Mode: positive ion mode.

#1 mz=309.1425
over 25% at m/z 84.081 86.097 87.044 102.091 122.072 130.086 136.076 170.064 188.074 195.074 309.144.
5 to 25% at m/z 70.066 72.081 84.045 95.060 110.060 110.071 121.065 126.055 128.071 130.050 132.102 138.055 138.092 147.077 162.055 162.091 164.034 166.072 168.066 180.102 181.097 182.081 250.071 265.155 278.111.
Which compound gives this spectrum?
Ion formula probably C13H22N2NaO5+. This ion alone may not settle the call. (p = 0.79). RT = 0.3 min.
Peak assignments: m/z 70.066 C4H8N+ | m/z 72.081 C4H10N+ | m/z 84.045 C4H6NO+ | m/z 84.081 C5H10N+ | m/z 86.097 C5H12N+ | m/z 87.044 C4H7O2+ | m/z 95.060 C5H7N2+ | m/z 102.091 C5H12NO+ | m/z 110.060 C6H8NO+ | m/z 121.065 C8H9O+ | m/z 126.055 C6H8NO2+ | m/z 128.071 C6H10NO2+ | m/z 130.050 C5H8NO3+ | m/z 130.086 C6H12NO2+ | m/z 132.102 C6H14NO2+ | m/z 136.076 C8H10NO+ | m/z 138.055 C7H8NO2+ | m/z 138.092 C8H12NO+ | m/z 147.077 C5H11N2O3+ | m/z 162.055 C9H8NO2+ | m/z 162.091 C10H12NO+ | m/z 164.034 C8H6NO3+ | m/z 168.066 C8H10NO3+ | m/z 180.102 C10H14NO2+ | m/z 181.097 C9H13N2O2+ | m/z 182.081 C9H12NO3+ | m/z 195.074 C7H12N2NaO3+ | m/z 309.144 precursor

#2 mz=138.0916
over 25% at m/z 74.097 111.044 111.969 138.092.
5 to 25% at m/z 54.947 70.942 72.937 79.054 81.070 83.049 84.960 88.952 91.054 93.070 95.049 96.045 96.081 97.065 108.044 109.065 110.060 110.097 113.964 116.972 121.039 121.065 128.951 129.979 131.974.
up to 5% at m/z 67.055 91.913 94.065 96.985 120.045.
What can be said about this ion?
C8H12NO+; most likely C8H11NO as [M+H]+. No structure assigned. RT = 0.8 min

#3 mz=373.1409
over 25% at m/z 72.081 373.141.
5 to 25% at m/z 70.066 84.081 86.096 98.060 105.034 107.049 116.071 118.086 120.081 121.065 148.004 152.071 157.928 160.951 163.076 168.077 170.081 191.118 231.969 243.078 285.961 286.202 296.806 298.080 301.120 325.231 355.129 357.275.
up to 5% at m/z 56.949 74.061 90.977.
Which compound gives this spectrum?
Tentative formulas, best first: C14H26N2NaO6S+ (78% of fragment height); C19H21N2O6+ (74% of fragment height). If right, neutral C14H26N2O6S, [M+Na]+. Assuming C14H26N2NaO6S+: main product ions: 301.120 C11H22N2NaO4S+, 243.078 C8H16N2NaO3S+, 191.118 C11H15N2O+, 170.081 C8H12NO3+, 163.076 C10H11O2+, 160.951 C2H2NaO5S+, 152.071 C8H10NO2+, 121.065 C8H9O+, 120.081 C8H10N+, 118.086 C5H12NO2+, 116.071 C5H10NO2+, 107.049 C7H7O+, 105.034 C7H5O+, 98.060 C5H8NO+, 86.096 C5H12N+, 84.081 C5H10N+, 74.061 C3H8NO+, 72.081 C4H10N+, 70.066 C4H8N+. RT = 2.1 min

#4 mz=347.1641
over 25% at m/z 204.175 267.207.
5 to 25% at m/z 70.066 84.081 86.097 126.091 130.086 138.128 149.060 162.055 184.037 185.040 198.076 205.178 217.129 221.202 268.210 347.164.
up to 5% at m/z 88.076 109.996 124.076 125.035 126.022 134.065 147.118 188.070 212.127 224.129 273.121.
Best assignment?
Losses from the precursor: SO3 to 267.207. By mass alone: 138.128 C9H16N+, 130.086 C6H12NO2+, 126.091 C7H12NO+, 86.097 C5H12N+, 84.081 C5H10N+, 70.066 C4H8N+. Often a marker: 84.081 (lysine or pipecolate immonium); isomers are possible. Tentative formulas, best first: C15H27N2O5S+ (68% of fragment height). RT = 2.2 min

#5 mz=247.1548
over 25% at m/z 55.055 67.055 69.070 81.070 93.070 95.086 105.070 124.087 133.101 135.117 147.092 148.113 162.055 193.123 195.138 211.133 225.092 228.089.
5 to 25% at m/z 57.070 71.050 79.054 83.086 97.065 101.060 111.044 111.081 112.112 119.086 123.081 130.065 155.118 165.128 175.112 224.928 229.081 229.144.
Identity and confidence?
C12H23O5+; most likely C12H22O5 as [M+H]+. No structure assigned. (p = 0.80). RT = 2.2 min.
Peak assignments: m/z 55.055 C4H7+ | m/z 57.070 C4H9+ | m/z 67.055 C5H7+ | m/z 69.070 C5H9+ | m/z 71.050 C4H7O+ | m/z 79.054 C6H7+ | m/z 81.070 C6H9+ | m/z 83.086 C6H11+ | m/z 93.070 C7H9+ | m/z 95.086 C7H11+ | m/z 97.065 C6H9O+ | m/z 101.060 C5H9O2+ | m/z 105.070 C8H9+ | m/z 111.044 C6H7O2+ | m/z 111.081 C7H11O+ | m/z 119.086 C9H11+ | m/z 123.081 C8H11O+ | m/z 133.101 C10H13+ | m/z 135.117 C10H15+ | m/z 165.128 C11H17O+ | m/z 175.112 C12H15O+ | m/z 193.123 C12H17O2+ | m/z 211.133 C12H19O3+ | m/z 229.144 C12H21O4+

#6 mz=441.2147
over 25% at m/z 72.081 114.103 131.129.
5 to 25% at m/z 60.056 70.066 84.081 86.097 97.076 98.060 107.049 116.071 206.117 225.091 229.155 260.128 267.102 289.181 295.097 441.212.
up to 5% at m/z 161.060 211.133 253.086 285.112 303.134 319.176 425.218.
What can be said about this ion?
Ion formula probably C23H29N4O5+. (p = 0.59). RT = 2.7 min.
Peak assignments: m/z 70.066 C4H8N+ | m/z 72.081 C4H10N+ | m/z 84.081 C5H10N+ | m/z 86.097 C5H12N+ | m/z 97.076 C5H9N2+ | m/z 98.060 C5H8NO+ | m/z 107.049 C7H7O+ | m/z 114.103 C5H12N3+ | m/z 116.071 C5H10NO2+ | m/z 131.129 C5H15N4+ | m/z 161.060 C10H9O2+ | m/z 206.117 C12H16NO2+ | m/z 211.133 C12H19O3+ | m/z 225.091 C15H13O2+ | m/z 229.155 C11H21N2O3+ | m/z 253.086 C16H13O3+ | m/z 260.128 C15H18NO3+ | m/z 267.102 C17H15O3+ | m/z 285.112 C17H17O4+ | m/z 289.181 C18H25O3+ | m/z 295.097 C18H15O4+ | m/z 303.134 C16H19N2O4+ | m/z 441.212 precursor

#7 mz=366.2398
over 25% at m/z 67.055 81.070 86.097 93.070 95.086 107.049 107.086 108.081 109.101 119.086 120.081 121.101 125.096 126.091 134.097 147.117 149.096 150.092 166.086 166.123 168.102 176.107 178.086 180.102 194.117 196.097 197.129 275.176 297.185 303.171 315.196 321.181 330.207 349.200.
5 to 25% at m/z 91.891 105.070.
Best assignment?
Losses from the precursor: C2H7N to 321.181, C3H9NO2 to 275.176. By mass alone: 168.102 C9H14NO2+, 166.123 C10H16NO+, 150.092 C9H12NO+, 149.096 C10H13O+, 147.117 C11H15+, 134.097 C9H12N+, 126.091 C7H12NO+, 125.096 C8H13O+, 121.101 C9H13+, 120.081 C8H10N+, 119.086 C9H11+, 109.101 C8H13+, 108.081 C7H10N+, 107.086 C8H11+, 107.049 C7H7O+, 105.070 C8H9+, 95.086 C7H11+, 93.070 C7H9+, 86.097 C5H12N+, 81.070 C6H9+, 67.055 C5H7+. Often a marker: 120.081 (phenylalanine immonium), 86.097 (leucine or isoleucine immonium); isomers are possible. Tentative formulas, best first: C19H32N3O4+ (91% of fragment height). RT = 3.2 min

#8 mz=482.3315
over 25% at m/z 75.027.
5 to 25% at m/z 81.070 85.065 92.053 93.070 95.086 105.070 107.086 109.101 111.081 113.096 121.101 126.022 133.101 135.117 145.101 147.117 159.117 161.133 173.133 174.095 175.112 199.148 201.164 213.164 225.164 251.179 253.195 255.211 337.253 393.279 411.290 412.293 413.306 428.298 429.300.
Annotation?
Tentatively CSCCNC(=O)CCC(C)C1CCC2C3C(O)CC4CC(O)CCC4(C)C3CC(O)C12C or a related isomer (C27H47NO4S, [M+H]+). Likely class: Steroids and steroid derivatives. (p = 0.51). RT = 3.9 min.
Peak assignments: m/z 75.027 C3H7S+ | m/z 81.070 C6H9+ | m/z 85.065 C5H9O+ | m/z 92.053 C3H10NS+ | m/z 93.070 C7H9+ | m/z 95.086 C7H11+ | m/z 105.070 C8H9+ | m/z 107.086 C8H11+ | m/z 109.101 C8H13+ | m/z 111.081 C7H11O+ | m/z 113.096 C7H13O+ | m/z 121.101 C9H13+ | m/z 126.022 C2H8NO3S+ | m/z 133.101 C10H13+ | m/z 135.117 C10H15+ | m/z 145.101 C11H13+ | m/z 147.117 C11H15+ | m/z 159.117 C12H15+ | m/z 161.133 C12H17+ | m/z 173.133 C13H17+ | m/z 174.095 C8H16NOS+ | m/z 175.112 C12H15O+ | m/z 199.148 C15H19+ | m/z 201.164 C15H21+ | m/z 213.164 C16H21+ | m/z 225.164 C17H21+ | m/z 251.179 C19H23+ | m/z 253.195 C19H25+ | m/z 255.211 C19H27+ | m/z 337.253 C24H33O+ | m/z 413.306 C27H41O3+ | m/z 428.298 C27H42NOS+
Candidates for C27H47NO4S [M+H]+, with the chance of each: 0.30 CSCCNC(=O)CCC(C)C1CCC2C3C(O)C(O)C4CC(O)CCC4(C)C3CCC12C | 0.20 CSCCNC(=O)CCC(C)C1CCC2C3C(O)CC4CC(O)CCC4(C)C3CC(O)C12C | 0.50 other

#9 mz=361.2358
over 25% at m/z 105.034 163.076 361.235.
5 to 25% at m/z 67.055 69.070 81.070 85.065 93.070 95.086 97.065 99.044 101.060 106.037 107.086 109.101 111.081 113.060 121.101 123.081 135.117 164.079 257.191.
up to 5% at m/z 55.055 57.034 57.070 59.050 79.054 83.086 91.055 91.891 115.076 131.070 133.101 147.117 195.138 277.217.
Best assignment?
By mass alone: 135.117 C10H15+, 123.081 C8H11O+, 121.101 C9H13+, 115.076 C6H11O2+, 113.060 C6H9O2+, 111.081 C7H11O+, 109.101 C8H13+, 107.086 C8H11+, 101.060 C5H9O2+, 99.044 C5H7O2+, 97.065 C6H9O+, 95.086 C7H11+, 93.070 C7H9+, 91.055 C7H7+, 85.065 C5H9O+, 83.086 C6H11+, 81.070 C6H9+, 79.054 C6H7+, 69.070 C5H9+, 67.055 C5H7+, 59.050 C3H7O+, 55.055 C4H7+. Tentative formulas, best first: C20H34NaO4+ (89% of fragment height). RT = 4.5 min

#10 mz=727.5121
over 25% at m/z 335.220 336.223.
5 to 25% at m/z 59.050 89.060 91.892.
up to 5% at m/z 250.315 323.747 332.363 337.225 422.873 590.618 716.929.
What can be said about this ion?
By mass alone: 89.060 C4H9O2+, 59.050 C3H7O+. RT = 4.8 min

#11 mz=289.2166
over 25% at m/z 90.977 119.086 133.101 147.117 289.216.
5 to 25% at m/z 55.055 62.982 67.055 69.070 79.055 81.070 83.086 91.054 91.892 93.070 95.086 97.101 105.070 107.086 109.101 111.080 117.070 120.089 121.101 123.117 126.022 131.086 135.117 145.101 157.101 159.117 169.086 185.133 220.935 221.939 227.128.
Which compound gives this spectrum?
Composition C19H29O2+; not identified further. (p = 1.00). RT = 5.3 min.
Peak assignments: m/z 55.055 C4H7+ | m/z 67.055 C5H7+ | m/z 69.070 C5H9+ | m/z 79.055 C6H7+ | m/z 81.070 C6H9+ | m/z 83.086 C6H11+ | m/z 91.054 C7H7+ | m/z 93.070 C7H9+ | m/z 95.086 C7H11+ | m/z 97.101 C7H13+ | m/z 105.070 C8H9+ | m/z 107.086 C8H11+ | m/z 109.101 C8H13+ | m/z 111.080 C7H11O+ | m/z 117.070 C9H9+ | m/z 119.086 C9H11+ | m/z 121.101 C9H13+ | m/z 123.117 C9H15+ | m/z 131.086 C10H11+ | m/z 133.101 C10H13+ | m/z 135.117 C10H15+ | m/z 145.101 C11H13+ | m/z 147.117 C11H15+ | m/z 157.101 C12H13+ | m/z 159.117 C12H15+ | m/z 185.133 C14H17+ | m/z 289.216 precursor

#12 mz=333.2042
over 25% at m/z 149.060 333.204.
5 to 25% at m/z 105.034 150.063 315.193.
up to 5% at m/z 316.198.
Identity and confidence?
C18H30NaO4+; most likely C18H30O4 as [M+Na]+. No structure assigned. A better scan would help confirm this. (p = 0.72). RT = 5.3 min.
Peak assignments: m/z 105.034 C7H5O+ | m/z 149.060 C9H9O2+ | m/z 315.193 C18H28NaO3+ | m/z 333.204 precursor

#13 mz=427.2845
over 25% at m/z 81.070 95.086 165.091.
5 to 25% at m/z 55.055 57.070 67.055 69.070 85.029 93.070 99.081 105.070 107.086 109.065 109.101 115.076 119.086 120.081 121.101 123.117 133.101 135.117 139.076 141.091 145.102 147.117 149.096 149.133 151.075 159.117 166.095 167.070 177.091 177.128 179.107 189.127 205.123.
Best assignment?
Tentative formulas, best first: C27H39O4+ (91% of fragment height). Assuming C27H39O4+: main product ions: 205.123 C13H17O2+, 189.127 C13H17O+, 179.107 C11H15O2+, 177.128 C12H17O+, 177.091 C11H13O2+, 167.070 C9H11O3+, 165.091 C10H13O2+, 159.117 C12H15+, 151.075 C9H11O2+, 149.133 C11H17+, 149.096 C10H13O+, 147.117 C11H15+, 145.102 C11H13+, 141.091 C8H13O2+, 139.076 C8H11O2+, 135.117 C10H15+, 133.101 C10H13+, 123.117 C9H15+, 121.101 C9H13+, 119.086 C9H11+, 115.076 C6H11O2+, 109.101 C8H13+, 109.065 C7H9O+, 107.086 C8H11+, 105.070 C8H9+, 99.081 C6H11O+, 95.086 C7H11+, 93.070 C7H9+, 85.029 C4H5O2+, 81.070 C6H9+, 69.070 C5H9+, 67.055 C5H7+, 57.070 C4H9+, 55.055 C4H7+. RT = 6.1 min

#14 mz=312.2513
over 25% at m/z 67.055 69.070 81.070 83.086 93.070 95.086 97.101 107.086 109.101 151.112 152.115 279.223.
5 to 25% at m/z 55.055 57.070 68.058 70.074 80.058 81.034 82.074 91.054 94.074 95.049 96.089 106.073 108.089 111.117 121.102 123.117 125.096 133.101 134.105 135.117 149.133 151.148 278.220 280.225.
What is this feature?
By mass alone: 111.117 C8H15+, 109.101 C8H13+, 107.086 C8H11+, 97.101 C7H13+, 95.086 C7H11+, 95.049 C6H7O+, 93.070 C7H9+, 91.054 C7H7+, 83.086 C6H11+, 81.070 C6H9+, 81.034 C5H5O+, 69.070 C5H9+, 67.055 C5H7+. RT = 6.3 min

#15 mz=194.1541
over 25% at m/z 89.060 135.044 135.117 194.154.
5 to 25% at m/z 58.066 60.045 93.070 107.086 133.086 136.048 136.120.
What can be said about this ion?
C12H20NO+; most likely C12H19NO as [M+H]+. No structure assigned. (p = 0.83). RT = 6.7 min.
Peak assignments: m/z 58.066 C3H8N+ | m/z 60.045 C2H6NO+ | m/z 93.070 C7H9+ | m/z 107.086 C8H11+ | m/z 135.117 C10H15+ | m/z 194.154 precursor
Candidates for C12H19NO [M+H]+, with the chance of each: 0.06 N-(1-adamantyl)acetamide, CC(=O)NC12CC3CC(CC(C3)C1)C2 | 0.04 N-(4,7,7-trimethyl-3-bicyclo[4.1.0]hept-4-enyl)acetamide, CC(=O)NC1CC2C(C=C1C)C2(C)C | 0.90 other

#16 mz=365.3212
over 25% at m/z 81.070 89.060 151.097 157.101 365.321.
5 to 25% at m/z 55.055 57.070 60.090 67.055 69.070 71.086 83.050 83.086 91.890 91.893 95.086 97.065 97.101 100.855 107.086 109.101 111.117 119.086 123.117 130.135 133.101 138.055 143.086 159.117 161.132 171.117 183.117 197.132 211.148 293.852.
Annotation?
Ion formula probably C27H41+. Likely class: Steroids and steroid derivatives. (p = 0.74). RT = 8.1 min.
Peak assignments: m/z 55.055 C4H7+ | m/z 57.070 C4H9+ | m/z 67.055 C5H7+ | m/z 69.070 C5H9+ | m/z 71.086 C5H11+ | m/z 81.070 C6H9+ | m/z 83.086 C6H11+ | m/z 95.086 C7H11+ | m/z 97.101 C7H13+ | m/z 107.086 C8H11+ | m/z 109.101 C8H13+ | m/z 111.117 C8H15+ | m/z 119.086 C9H11+ | m/z 123.117 C9H15+ | m/z 133.101 C10H13+ | m/z 143.086 C11H11+ | m/z 157.101 C12H13+ | m/z 159.117 C12H15+ | m/z 161.132 C12H17+ | m/z 171.117 C13H15+ | m/z 183.117 C14H15+ | m/z 197.132 C15H17+ | m/z 211.148 C16H19+ | m/z 365.321 precursor

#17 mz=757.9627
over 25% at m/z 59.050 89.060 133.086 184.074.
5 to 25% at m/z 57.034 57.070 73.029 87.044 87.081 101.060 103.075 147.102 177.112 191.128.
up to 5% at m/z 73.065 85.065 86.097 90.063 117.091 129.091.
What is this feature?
By mass alone: 147.102 C7H15O3+, 133.086 C6H13O3+, 103.075 C5H11O2+, 101.060 C5H9O2+, 89.060 C4H9O2+, 87.081 C5H11O+, 87.044 C4H7O2+, 73.029 C3H5O2+, 59.050 C3H7O+, 57.070 C4H9+, 57.034 C3H5O+. Often a marker: 133.086 (polyethylene glycol unit), 89.060 (polyethylene glycol unit); isomers are possible. RT = 8.1 min

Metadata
Organism: Mus musculus
Instrument: Q Exactive
Preparation in this study: Feces extracted with cold 50% methanol (10 uL per mg), bead homogenized. UHPLC Kinetex C18, water/acetonitrile with 0.1% formic acid, 10 min gradient, Q Exactive, positive ESI, DDA.
Sample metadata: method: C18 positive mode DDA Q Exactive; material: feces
Project: Maternal Infant Mouse Antibiotics
Keywords: antibiotics, milk
